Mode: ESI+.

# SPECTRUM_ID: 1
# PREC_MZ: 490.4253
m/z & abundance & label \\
97.101 & 7.34 & C7H13+ \\
105.066 & 7.11 &  \\
135.086 & 11.93 &  \\
135.109 & 11.24 &  \\
147.072 & 5.04 &  \\
149.096 & 13.07 & C10H13O+ \\
161.090 & 7.80 &  \\
165.094 & 25.68 &  \\
166.036 & 8.26 &  \\
187.038 & 8.03 &  \\
189.130 & 7.11 &  \\
189.165 & 7.34 & C14H21+ \\
207.103 & 100.00 & C12H15O3+ \\
208.106 & 22.71 &  \\
209.107 & 8.03 &  \\
282.270 & 8.95 &  \\
286.964 & 5.73 &  \\
431.386 & 11.47 &  \\
461.278 & 6.42 &  \\
473.405 & 5.28 &  \\
-> [M+NH4]+ of C31H52O3: alpha-TOCHOPHERYL ACETATE, CC(=O)Oc1c(C)c(C)c2c(c1C)CCC(C)(CCCC(C)CCCC(C)CCCC(C)C)O2, or an isomer much like it. Class: Prenol lipids. This scan alone may not settle the call. RT = 466 s.
Ranked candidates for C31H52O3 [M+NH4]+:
- alpha-TOCHOPHERYL ACETATE, CC(=O)Oc1c(C)c(C)c2c(c1C)CCC(C)(CCCC(C)CCCC(C)CCCC(C)C)O2: 0.25
- CC(=O)Oc1c(C)c(C)c2c(c1C)CCC(C)(CCCCC(C)CCCC(C)CCC(C)C)O2: 0.10
- CCCCCCCCCCCCCCCCC1(C)CCc2c(C)c(OC(C)=O)c(C)c(C)c2O1: 0.10
- CCC(CCCC(C)CCCC(C)C)CCC1(C)CCc2c(C)c(OC(C)=O)c(C)c(C)c2O1: 0.06
- CCC(C)CCCC(C)CCCC(C)CCC1(C)CCc2c(C)c(OC(C)=O)c(C)c(C)c2O1: 0.05
- something else: 0.44

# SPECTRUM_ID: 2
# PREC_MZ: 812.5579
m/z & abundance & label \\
86.099 & 3.73 &  \\
109.102 & 4.11 & C8H13+ \\
146.982 & 14.51 &  \\
184.075 & 33.06 & C5H15NO4P+ \\
207.996 & 5.44 &  \\
216.907 & 4.11 &  \\
216.929 & 3.92 &  \\
226.950 & 9.27 &  \\
266.277 & 4.49 &  \\
308.291 & 3.92 &  \\
326.305 & 21.97 & C20H40NO2+ \\
327.312 & 3.92 &  \\
534.519 & 8.22 &  \\
535.525 & 5.25 & C39H67+ \\
552.532 & 100.00 &  \\
553.532 & 41.46 &  \\
553.664 & 4.01 &  \\
554.542 & 9.84 &  \\
605.566 & 3.92 &  \\
606.545 & 3.82 &  \\
627.577 & 4.78 &  \\
809.593 & 5.06 &  \\
-> Likely formula C41H82NO12P ([M+H]+, ion C41H83NO12P+). RT = 482 s

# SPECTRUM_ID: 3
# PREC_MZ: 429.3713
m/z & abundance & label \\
137.062 & 15.48 &  \\
139.081 & 16.99 &  \\
149.097 & 66.02 & C10H13O+ \\
150.096 & 16.56 &  \\
151.077 & 18.92 & C9H11O2+ \\
161.095 & 16.77 &  \\
163.114 & 27.54 &  \\
165.059 & 14.62 &  \\
165.092 & 100.00 & C10H13O2+ \\
167.071 & 43.87 &  \\
173.130 & 14.84 &  \\
177.091 & 61.91 & C11H13O2+ \\
177.128 & 17.42 & C12H17O+ \\
178.091 & 18.49 &  \\
179.108 & 72.27 & C11H15O2+ \\
191.109 & 78.71 & C12H15O2+ \\
201.130 & 14.62 &  \\
205.121 & 44.09 & C13H17O2+ \\
206.123 & 15.05 &  \\
215.146 & 16.99 &  \\
219.137 & 26.03 & C14H19O2+ \\
429.373 & 56.15 & C29H49O2+ (precursor) \\
-> Ion formula probably C29H49O2+. RT = 456 s

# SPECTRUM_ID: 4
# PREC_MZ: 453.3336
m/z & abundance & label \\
80.950 & 7.16 &  \\
187.037 & 100.00 & C9H8NaO3+ \\
188.040 & 30.25 &  \\
205.051 & 11.08 &  \\
250.974 & 6.93 &  \\
450.312 & 6.70 &  \\
-> Ion formula probably C28H46NaO3+. RT = 456 s.
Ranked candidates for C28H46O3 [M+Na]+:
- Cc1c(O)cc2c(c1C=O)OC(C)(CCCC(C)CCCC(C)CCCC(C)C)CC2: 0.11
- Cc1cc(O)c(C=O)c2c1OC(C)(CCCC(C)CCCC(C)CCCC(C)C)CC2: 0.10
- CC(=O)c1c(O)ccc2c1OC(C)(CCCC(C)CCCC(C)CCCC(C)C)CC2: 0.06
- CC(=O)c1cc2c(cc1O)OC(C)(CCCC(C)CCCC(C)CCCC(C)C)CC2: 0.04
- something else: 0.69

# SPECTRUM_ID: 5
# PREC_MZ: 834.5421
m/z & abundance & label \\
184.072 & 21.79 &  \\
226.950 & 34.23 &  \\
265.012 & 7.68 &  \\
283.019 & 88.57 & C6H13NaO9P+ \\
284.031 & 7.47 &  \\
294.937 & 16.19 &  \\
348.203 & 8.30 & C16H30NO7+ \\
348.282 & 39.43 &  \\
349.293 & 12.45 & C19H41O5+ \\
362.303 & 8.30 &  \\
362.919 & 7.89 &  \\
490.864 & 7.47 &  \\
552.533 & 9.13 & C35H70NO3+ \\
574.513 & 100.00 &  \\
575.514 & 38.79 &  \\
576.517 & 16.39 &  \\
582.793 & 7.47 &  \\
592.528 & 12.45 &  \\
593.509 & 7.68 &  \\
638.462 & 8.51 & C34H65NNaO8+ \\
776.596 & 9.13 &  \\
834.544 & 76.37 & C41H82NNaO12P+ (precursor) \\
-> Likely the lipid PI-Cer 35:0;O3 (C41H82NO12P, [M+Na]+). Another ion of the same compound would help confirm this. RT = 482 s

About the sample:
Sample origin: Mus musculus
Instrument: impact
Sample: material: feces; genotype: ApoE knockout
Dataset: ApoE-Knockout Mice Hypoxia Antibiotics
Repository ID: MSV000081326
